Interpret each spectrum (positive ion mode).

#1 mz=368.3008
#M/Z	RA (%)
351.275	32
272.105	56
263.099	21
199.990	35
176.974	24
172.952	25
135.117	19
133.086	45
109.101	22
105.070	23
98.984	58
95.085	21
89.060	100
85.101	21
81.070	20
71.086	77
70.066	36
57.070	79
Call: Tentative composition C18H42NO6+. RT 326 s.
Annotated peaks: 351.275: C18H39O6+ loss of NH3; 135.117: C10H15+; 109.101: C8H13+; 105.070: C8H9+; 95.085: C7H11+; 89.060: C4H9O2+; 85.101: C6H13+; 81.070: C6H9+; 71.086: C5H11+; 57.070: C4H9+

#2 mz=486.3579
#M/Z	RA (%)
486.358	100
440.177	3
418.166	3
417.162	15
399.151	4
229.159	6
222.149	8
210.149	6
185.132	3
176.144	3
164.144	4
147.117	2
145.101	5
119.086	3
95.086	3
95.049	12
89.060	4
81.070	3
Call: Tentative composition C30H48NO4+. RT 326 s.
Annotated peaks: 486.358: C30H48NO4+ precursor; 229.159: C16H21O+; 222.149: C13H20NO2+; 210.149: C12H20NO2+; 185.132: C14H17+; 176.144: C12H18N+; 164.144: C11H18N+; 147.117: C11H15+; 145.101: C11H13+; 119.086: C9H11+; 95.086: C7H11+; 95.049: C6H7O+; 81.070: C6H9+
Possible structures for C30H47NO4 [M+H]+ (probability): CC(C)C1CCC2(C)C3CCC45CCCC4C2(CCC2C4(C)CCC(O)C2(C)C(=O)O4)C1N5C3O 13%; other 87%

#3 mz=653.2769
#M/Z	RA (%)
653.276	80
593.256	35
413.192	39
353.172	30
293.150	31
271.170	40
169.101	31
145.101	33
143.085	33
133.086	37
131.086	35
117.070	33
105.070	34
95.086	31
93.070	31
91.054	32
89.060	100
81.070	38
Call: Candidate ion formulas, none certain: C27H45N2O16+, score 0.16; C25H50O17P+, score 0.14. Losses from the precursor: C2H4O2 to 593.256. Fragments with one fitting formula: 169.101 C13H13+, 145.101 C11H13+, 143.085 C11H11+, 131.086 C10H11+, 117.070 C9H9+, 105.070 C8H9+, 95.086 C7H11+, 93.070 C7H9+, 91.054 C7H7+, 89.060 C4H9O2+, 81.070 C6H9+. Commonly read as 91.054 (benzyl or tropylium), 89.060 (polyethylene glycol unit), though other structures fit. RT 335 s.

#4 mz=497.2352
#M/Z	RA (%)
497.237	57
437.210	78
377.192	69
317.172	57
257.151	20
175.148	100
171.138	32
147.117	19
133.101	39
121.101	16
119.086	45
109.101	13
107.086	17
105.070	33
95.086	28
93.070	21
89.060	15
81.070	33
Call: Losses from the precursor: C6H12O6 to 317.172. Fragments with one fitting formula: 171.138 C10H19O2+, 147.117 C11H15+, 121.101 C9H13+, 119.086 C9H11+, 109.101 C8H13+, 107.086 C8H11+, 105.070 C8H9+, 95.086 C7H11+, 93.070 C7H9+, 89.060 C4H9O2+, 81.070 C6H9+. RT 334 s.

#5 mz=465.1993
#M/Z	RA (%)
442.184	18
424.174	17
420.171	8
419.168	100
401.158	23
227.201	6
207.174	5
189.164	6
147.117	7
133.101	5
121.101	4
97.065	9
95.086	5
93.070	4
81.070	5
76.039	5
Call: Fragments with one fitting formula: 147.117 C11H15+, 95.086 C7H11+. RT 327 s.

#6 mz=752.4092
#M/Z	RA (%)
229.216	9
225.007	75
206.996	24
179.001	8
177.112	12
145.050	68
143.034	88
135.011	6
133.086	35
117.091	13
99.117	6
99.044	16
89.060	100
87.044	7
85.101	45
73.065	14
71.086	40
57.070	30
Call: Fragments with one fitting formula: 99.117 C7H15+, 89.060 C4H9O2+, 87.044 C4H7O2+, 85.101 C6H13+, 73.065 C4H9O+, 71.086 C5H11+, 57.070 C4H9+. Commonly read as 89.060 (polyethylene glycol unit), though other structures fit. RT 324 s.

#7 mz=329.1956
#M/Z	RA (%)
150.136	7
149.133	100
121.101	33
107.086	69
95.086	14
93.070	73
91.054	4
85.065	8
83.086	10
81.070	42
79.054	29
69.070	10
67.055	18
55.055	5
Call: Likely formula C17H28O6 ([M+H]+, ion C17H29O6+). Likely class: Carboxylic acids and derivatives. RT 325 s.
Annotated peaks: 149.133: C11H17+; 121.101: C9H13+; 107.086: C8H11+; 95.086: C7H11+; 93.070: C7H9+; 91.054: C7H7+; 85.065: C5H9O+; 83.086: C6H11+; 81.070: C6H9+; 79.054: C6H7+; 69.070: C5H9+; 67.055: C5H7+; 55.055: C4H7+

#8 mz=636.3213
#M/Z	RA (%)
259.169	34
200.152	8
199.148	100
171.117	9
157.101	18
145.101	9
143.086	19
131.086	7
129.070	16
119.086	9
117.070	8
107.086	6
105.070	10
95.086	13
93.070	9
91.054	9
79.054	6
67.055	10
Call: Candidate ion formulas, none certain: C29H50NO14+, score 0.43. Fragments with one fitting formula: 171.117 C13H15+, 157.101 C12H13+, 145.101 C11H13+, 143.086 C11H11+, 131.086 C10H11+, 129.070 C10H9+, 119.086 C9H11+, 117.070 C9H9+, 107.086 C8H11+, 105.070 C8H9+, 95.086 C7H11+, 93.070 C7H9+, 91.054 C7H7+, 79.054 C6H7+, 67.055 C5H7+. RT 336 s.

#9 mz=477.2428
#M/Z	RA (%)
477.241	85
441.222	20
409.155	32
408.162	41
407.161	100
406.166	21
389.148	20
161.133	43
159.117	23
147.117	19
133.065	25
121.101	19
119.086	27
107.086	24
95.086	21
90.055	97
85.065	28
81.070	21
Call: Candidate ion formulas, none certain: C25H37N2O5S+, score 0.11. Losses from the precursor: 2 H2O to 441.222. Fragments with one fitting formula: 161.133 C12H17+, 159.117 C12H15+, 147.117 C11H15+, 121.101 C9H13+, 119.086 C9H11+, 107.086 C8H11+, 95.086 C7H11+, 90.055 C3H8NO2+, 85.065 C5H9O+, 81.070 C6H9+. RT 327 s.

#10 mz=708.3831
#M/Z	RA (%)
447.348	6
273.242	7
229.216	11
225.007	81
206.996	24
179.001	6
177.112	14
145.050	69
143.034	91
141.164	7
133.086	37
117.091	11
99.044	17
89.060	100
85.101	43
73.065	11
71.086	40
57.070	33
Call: Fragments with one fitting formula: 141.164 C10H21+, 89.060 C4H9O2+, 85.101 C6H13+, 73.065 C4H9O+, 71.086 C5H11+, 57.070 C4H9+. Commonly read as 89.060 (polyethylene glycol unit), though other structures fit. RT 323 s.

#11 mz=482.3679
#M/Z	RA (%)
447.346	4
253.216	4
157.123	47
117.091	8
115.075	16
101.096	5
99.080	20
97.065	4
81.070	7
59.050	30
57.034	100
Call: Likely formula C24H48O8 ([M+NH4]+, ion C24H52NO8+). RT 332 s.
Annotated peaks: 253.216: C16H29O2+; 157.123: C9H17O2+; 117.091: C6H13O2+; 115.075: C6H11O2+; 101.096: C6H13O+; 99.080: C6H11O+; 97.065: C6H9O+; 81.070: C6H9+; 59.050: C3H7O+; 57.034: C3H5O+
Possible structures for C24H48O8 [M+NH4]+ (probability): C=CCOCC(C)OCC(C)OCC(C)OCC(C)OCC(C)OCC(C)OCC(C)O (in silico) 10%; 1,5,9,13,17,21,25,29-octaoxacyclodotriacontane, C1COCCCOCCCOCCCOCCCOCCCOCCCOCCCOC1 8%; other 82%

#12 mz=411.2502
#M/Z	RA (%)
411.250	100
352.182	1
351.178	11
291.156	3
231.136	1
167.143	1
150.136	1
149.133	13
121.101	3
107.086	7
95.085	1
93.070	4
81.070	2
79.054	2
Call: Tentative composition C24H36NaO4+. RT 328 s.
Annotated peaks: 411.250: C24H36NaO4+ precursor; 291.156: C15H24NaO4+; 231.136: C13H20NaO2+; 167.143: C11H19O+; 149.133: C11H17+; 121.101: C9H13+; 107.086: C8H11+; 95.085: C7H11+; 93.070: C7H9+; 81.070: C6H9+; 79.054: C6H7+

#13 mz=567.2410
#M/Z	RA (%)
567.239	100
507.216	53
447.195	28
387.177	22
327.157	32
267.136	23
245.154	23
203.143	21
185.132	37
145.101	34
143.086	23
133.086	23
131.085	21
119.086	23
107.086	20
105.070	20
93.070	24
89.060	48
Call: Tentative composition C26H40NaO12+. RT 333 s.
Annotated peaks: 567.239: C26H40NaO12+ precursor; 387.177: C20H28NaO6+; 327.157: C18H24NaO4+; 267.136: C16H20NaO2+; 245.154: C16H21O2+; 203.143: C14H19O+; 185.132: C14H17+; 145.101: C11H13+; 143.086: C11H11+; 131.085: C10H11+; 119.086: C9H11+; 107.086: C8H11+; 105.070: C8H9+; 93.070: C7H9+; 89.060: C4H9O2+

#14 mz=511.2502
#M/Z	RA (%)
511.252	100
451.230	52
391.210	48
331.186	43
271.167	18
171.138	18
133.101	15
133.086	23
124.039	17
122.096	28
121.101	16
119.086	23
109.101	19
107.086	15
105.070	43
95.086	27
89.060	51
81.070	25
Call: Losses from the precursor: C2H4O2 to 451.230, C6H12O6 to 331.186. Fragments with one fitting formula: 122.096 C8H12N+, 121.101 C9H13+, 119.086 C9H11+, 109.101 C8H13+, 107.086 C8H11+, 105.070 C8H9+, 95.086 C7H11+, 89.060 C4H9O2+, 81.070 C6H9+. Commonly read as 89.060 (polyethylene glycol unit), though other structures fit. RT 328 s.

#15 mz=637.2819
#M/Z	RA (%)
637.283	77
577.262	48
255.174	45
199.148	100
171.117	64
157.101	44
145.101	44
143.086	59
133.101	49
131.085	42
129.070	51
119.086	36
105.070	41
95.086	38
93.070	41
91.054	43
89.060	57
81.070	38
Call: Tentative composition C30H46NaO13+. RT 331 s.
Annotated peaks: 637.283: C30H46NaO13+ precursor; 577.262: C28H42NaO11+ loss of C2H4O2; 255.174: C18H23O+; 199.148: C15H19+; 171.117: C13H15+; 157.101: C12H13+; 145.101: C11H13+; 143.086: C11H11+; 131.085: C10H11+; 129.070: C10H9+; 119.086: C9H11+; 105.070: C8H9+; 95.086: C7H11+; 93.070: C7H9+; 91.054: C7H7+; 89.060: C4H9O2+; 81.070: C6H9+

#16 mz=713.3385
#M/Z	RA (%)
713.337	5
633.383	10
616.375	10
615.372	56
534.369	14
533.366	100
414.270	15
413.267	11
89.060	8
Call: Losses from the precursor: SO3 to 633.383. Fragments with one fitting formula: 89.060 C4H9O2+. RT 323 s.

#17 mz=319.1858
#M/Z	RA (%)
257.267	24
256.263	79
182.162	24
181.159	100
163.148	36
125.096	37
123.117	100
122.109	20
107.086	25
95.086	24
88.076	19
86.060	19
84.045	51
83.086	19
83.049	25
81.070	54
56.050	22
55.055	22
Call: Likely formula C14H23NO6 ([M+NH4]+, ion C14H27N2O6+). Likely class: Fatty Acyls. This ion alone may not settle the call. RT 331 s.
Annotated peaks: 181.159: C12H21O+; 163.148: C12H19+; 125.096: C8H13O+; 123.117: C9H15+; 107.086: C8H11+; 95.086: C7H11+; 88.076: C4H10NO+; 86.060: C4H8NO+; 84.045: C4H6NO+; 83.086: C6H11+; 83.049: C5H7O+; 81.070: C6H9+; 56.050: C3H6N+; 55.055: C4H7+

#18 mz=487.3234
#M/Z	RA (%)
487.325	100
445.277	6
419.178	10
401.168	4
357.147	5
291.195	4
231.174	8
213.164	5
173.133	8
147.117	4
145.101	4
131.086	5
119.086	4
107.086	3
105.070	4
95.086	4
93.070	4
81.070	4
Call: Likely formula C24H48O8 ([M+Na]+, ion C24H48NaO8+). This ion alone may not settle the call. RT 332 s.
Annotated peaks: 487.325: C24H48NaO8+ precursor; 445.277: C21H42NaO8+ loss of C3H6; 231.174: C16H23O+; 213.164: C16H21+; 173.133: C13H17+; 147.117: C11H15+; 145.101: C11H13+; 131.086: C10H11+; 119.086: C9H11+; 107.086: C8H11+; 105.070: C8H9+; 95.086: C7H11+; 93.070: C7H9+; 81.070: C6H9+

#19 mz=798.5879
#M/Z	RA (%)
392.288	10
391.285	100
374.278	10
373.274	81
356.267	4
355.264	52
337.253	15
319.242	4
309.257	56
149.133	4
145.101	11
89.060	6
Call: [2M+NH4]+ of C24H38O4; probably 12-Ketolithocholic acid, CC(CCC(=O)O)C1CCC2C3CCC4CC(O)CCC4(C)C3CC(=O)C12C or a near isomer. Likely class: Steroids and steroid derivatives. This ion alone may not settle the call. RT 324 s.
Annotated peaks: 391.285: C24H39O4+; 373.274: C24H37O3+; 355.264: C24H35O2+; 337.253: C24H33O+; 319.242: C24H31+; 309.257: C23H33+; 149.133: C11H17+; 145.101: C11H13+

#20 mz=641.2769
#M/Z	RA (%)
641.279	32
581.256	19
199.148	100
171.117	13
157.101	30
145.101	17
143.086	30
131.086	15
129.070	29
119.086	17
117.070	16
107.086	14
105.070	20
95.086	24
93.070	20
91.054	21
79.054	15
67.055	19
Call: Candidate ion formulas, none certain: C31H45O14+, score 0.17; C26H45N2O16+, score 0.16. Losses from the precursor: C2H4O2 to 581.256. Fragments with one fitting formula: 171.117 C13H15+, 157.101 C12H13+, 145.101 C11H13+, 143.086 C11H11+, 131.086 C10H11+, 129.070 C10H9+, 119.086 C9H11+, 117.070 C9H9+, 107.086 C8H11+, 105.070 C8H9+, 95.086 C7H11+, 93.070 C7H9+, 91.054 C7H7+, 79.054 C6H7+, 67.055 C5H7+. Commonly read as 91.054 (benzyl or tropylium), though other structures fit. RT 336 s.

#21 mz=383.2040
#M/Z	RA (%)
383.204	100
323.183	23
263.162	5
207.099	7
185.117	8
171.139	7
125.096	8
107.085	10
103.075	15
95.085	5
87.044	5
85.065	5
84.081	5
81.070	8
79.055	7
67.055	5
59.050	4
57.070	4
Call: Losses from the precursor: C2H4O2 to 323.183. Fragments with one fitting formula: 171.139 C10H19O2+, 125.096 C8H13O+, 107.085 C8H11+, 95.085 C7H11+, 87.044 C4H7O2+, 85.065 C5H9O+, 84.081 C5H10N+, 81.070 C6H9+, 79.055 C6H7+, 67.055 C5H7+, 59.050 C3H7O+, 57.070 C4H9+. Commonly read as 84.081 (lysine or pipecolate immonium), though other structures fit. RT 336 s.

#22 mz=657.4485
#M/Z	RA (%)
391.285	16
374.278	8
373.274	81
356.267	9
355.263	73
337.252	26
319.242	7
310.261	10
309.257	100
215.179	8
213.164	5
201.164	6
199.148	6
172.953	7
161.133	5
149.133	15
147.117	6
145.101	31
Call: Fragments with one fitting formula: 161.133 C12H17+, 149.133 C11H17+, 147.117 C11H15+, 145.101 C11H13+. RT 324 s.

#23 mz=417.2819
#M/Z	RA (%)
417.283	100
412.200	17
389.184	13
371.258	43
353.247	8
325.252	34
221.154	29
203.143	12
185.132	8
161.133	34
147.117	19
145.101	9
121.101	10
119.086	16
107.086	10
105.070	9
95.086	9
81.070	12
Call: Tentative composition C20H42NaO7+. This ion alone may not settle the call. RT 327 s.
Annotated peaks: 417.283: C20H42NaO7+ precursor; 221.154: C14H21O2+; 203.143: C14H19O+; 185.132: C14H17+; 161.133: C12H17+; 147.117: C11H15+; 145.101: C11H13+; 121.101: C9H13+; 119.086: C9H11+; 107.086: C8H11+; 105.070: C8H9+; 95.086: C7H11+; 81.070: C6H9+

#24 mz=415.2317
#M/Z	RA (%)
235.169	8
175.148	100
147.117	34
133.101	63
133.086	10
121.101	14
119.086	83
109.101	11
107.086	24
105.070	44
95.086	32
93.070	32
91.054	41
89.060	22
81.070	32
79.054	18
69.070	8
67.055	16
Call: Likely formula C21H34O8 ([M+H]+, ion C21H35O8+). RT 337 s.
Annotated peaks: 235.169: C15H23O2+; 175.148: C13H19+; 147.117: C11H15+; 121.101: C9H13+; 119.086: C9H11+; 109.101: C8H13+; 107.086: C8H11+; 105.070: C8H9+; 95.086: C7H11+; 93.070: C7H9+; 91.054: C7H7+; 89.060: C4H9O2+; 81.070: C6H9+; 79.054: C6H7+; 69.070: C5H9+; 67.055: C5H7+
Possible structures for C21H34O8 [M+H]+ (probability): CC(=O)OC(C)C=CC1=C(C)CC(OC2OC(CO)C(O)C(O)C2O)CC1(C)C (in silico) 11%; other 89%

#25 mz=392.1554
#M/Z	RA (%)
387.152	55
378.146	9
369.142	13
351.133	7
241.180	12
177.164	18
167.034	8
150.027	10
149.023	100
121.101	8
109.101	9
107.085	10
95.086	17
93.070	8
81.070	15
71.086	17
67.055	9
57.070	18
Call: Fragments with one fitting formula: 121.101 C9H13+, 109.101 C8H13+, 107.085 C8H11+, 95.086 C7H11+, 93.070 C7H9+, 81.070 C6H9+, 71.086 C5H11+, 67.055 C5H7+, 57.070 C4H9+. RT 332 s.

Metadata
Sample origin: Homo sapiens
MS platform: Q Exactive
Study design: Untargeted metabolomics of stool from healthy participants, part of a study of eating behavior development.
Clinical group: healthy
Method: C18 RP-UHPLC, Q Exactive, positive mode
Extract: ethanol-water (9:1)
Material: stool
Project: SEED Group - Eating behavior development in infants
